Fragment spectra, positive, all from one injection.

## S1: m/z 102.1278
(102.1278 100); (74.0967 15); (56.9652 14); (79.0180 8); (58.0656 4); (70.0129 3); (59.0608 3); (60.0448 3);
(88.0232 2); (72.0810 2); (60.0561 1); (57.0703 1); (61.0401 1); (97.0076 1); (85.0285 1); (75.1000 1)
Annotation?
Mass differences fit C2H4 to 74.0967. Tentatively Triethylamine, CCN(CC)CC (C6H15N, [M+H]+). Retention 3.8 min.

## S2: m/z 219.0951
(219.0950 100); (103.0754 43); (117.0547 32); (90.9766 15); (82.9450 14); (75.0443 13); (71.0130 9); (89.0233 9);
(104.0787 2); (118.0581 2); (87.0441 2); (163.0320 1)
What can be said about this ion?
Fragments with one fitting formula: 75.0443 C3H7O2+. Formula: undetermined. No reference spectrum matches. Retention 4.9 min.

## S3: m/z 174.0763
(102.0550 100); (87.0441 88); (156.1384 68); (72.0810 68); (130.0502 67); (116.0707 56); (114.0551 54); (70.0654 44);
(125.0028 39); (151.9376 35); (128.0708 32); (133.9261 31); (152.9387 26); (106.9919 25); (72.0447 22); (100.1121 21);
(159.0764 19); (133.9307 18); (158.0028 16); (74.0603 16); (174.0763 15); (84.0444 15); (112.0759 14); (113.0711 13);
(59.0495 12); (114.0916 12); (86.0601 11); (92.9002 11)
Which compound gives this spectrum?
Mass differences fit CH2O2 to 128.0708, C2H4O2 to 114.0551. Ion C7H12NO4+, likely [M+H]+ of C7H11NO4; structure open. Retention 0.7 min.

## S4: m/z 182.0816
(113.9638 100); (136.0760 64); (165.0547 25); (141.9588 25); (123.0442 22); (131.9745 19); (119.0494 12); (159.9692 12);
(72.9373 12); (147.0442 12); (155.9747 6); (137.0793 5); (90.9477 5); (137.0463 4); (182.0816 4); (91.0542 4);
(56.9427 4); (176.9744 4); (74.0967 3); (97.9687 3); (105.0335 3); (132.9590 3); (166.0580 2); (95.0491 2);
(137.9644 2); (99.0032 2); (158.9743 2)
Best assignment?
Mass differences fit NH3 to 165.0547, H2O + NH3 to 147.0442, CH2O2 to 136.0760. Ion formula C9H12NO3+; adduct and structure open. Much of the strong signal is not assigned to this ion. Retention 0.7 min.

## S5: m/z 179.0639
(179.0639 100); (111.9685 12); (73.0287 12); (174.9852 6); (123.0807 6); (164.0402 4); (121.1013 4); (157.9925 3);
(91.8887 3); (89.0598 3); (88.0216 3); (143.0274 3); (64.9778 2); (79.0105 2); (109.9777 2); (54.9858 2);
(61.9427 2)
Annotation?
Formula: undetermined. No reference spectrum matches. Retention 3.5 min.

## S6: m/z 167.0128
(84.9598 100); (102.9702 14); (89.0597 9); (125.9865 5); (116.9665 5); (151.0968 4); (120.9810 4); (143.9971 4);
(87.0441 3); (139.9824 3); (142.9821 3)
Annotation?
Reads as inorganic or metal-containing ion. Retention 1.8 min.

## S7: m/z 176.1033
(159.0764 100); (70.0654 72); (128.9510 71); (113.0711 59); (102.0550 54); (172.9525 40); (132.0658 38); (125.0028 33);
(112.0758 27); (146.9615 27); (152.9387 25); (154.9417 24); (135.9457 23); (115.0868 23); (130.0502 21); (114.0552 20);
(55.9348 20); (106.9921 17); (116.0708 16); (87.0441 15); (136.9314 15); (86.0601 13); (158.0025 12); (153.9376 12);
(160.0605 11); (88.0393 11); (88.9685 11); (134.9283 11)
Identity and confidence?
Mass differences fit NH3 to 159.0764. Ion C6H14N3O3+, likely [M+H]+ of C6H13N3O3; structure open. Retention 0.7 min.
Candidates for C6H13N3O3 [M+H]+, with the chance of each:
- Citrulline, NC(=O)NCCCC(N)C(=O)O, p=0.35
- something else, p=0.65

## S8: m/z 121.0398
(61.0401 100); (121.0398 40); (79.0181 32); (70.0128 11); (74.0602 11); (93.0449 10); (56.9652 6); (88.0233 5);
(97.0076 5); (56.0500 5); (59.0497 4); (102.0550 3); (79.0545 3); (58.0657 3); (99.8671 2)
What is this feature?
Best ion formula, uncertain: C6H5N2O+. Retention 0.8 min.

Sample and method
Acquired on: Q Exactive
Study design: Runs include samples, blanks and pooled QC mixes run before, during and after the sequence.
Study: Laboratory UC Berkeley Metabolomics
Tags: metabolomics, LC/MS
